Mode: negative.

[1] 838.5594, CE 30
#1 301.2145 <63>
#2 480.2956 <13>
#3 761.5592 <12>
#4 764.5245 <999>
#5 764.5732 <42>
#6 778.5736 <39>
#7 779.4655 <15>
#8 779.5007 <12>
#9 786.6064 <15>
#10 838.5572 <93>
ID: Tentative composition C46H81NO10P-. A better scan would help confirm this. Observed at 2.0 min.
Fragment ions: 838.5572 C46H81NO10P- (precursor) | 764.5245 C43H75NO8P-

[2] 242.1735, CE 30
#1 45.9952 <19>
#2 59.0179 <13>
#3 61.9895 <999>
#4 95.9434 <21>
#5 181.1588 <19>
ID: Composition C13H24NO3-; not identified further. A better scan would help confirm this. Observed at 2.0 min.

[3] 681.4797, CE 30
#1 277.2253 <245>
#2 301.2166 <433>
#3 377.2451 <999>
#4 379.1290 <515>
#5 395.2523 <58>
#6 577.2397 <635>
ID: Probably PA O-36:4, C39H71O7P, as [M-H]-. A better scan would help confirm this. Observed at 2.0 min.
Fragment ions: 377.2451 C19H38O5P- | 301.2166 C20H29O2-

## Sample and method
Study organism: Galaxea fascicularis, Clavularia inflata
Instrument: ABI Sciex 6600 TripleTOF
Run details: method: HILIC, negative mode; material: whole coral holobiont; time: 72 h; treatment: control (27 °C); chromatography: HILIC; ACQUITY UPLC BEH Amide (100 x 2.1mm,1.7um)
Data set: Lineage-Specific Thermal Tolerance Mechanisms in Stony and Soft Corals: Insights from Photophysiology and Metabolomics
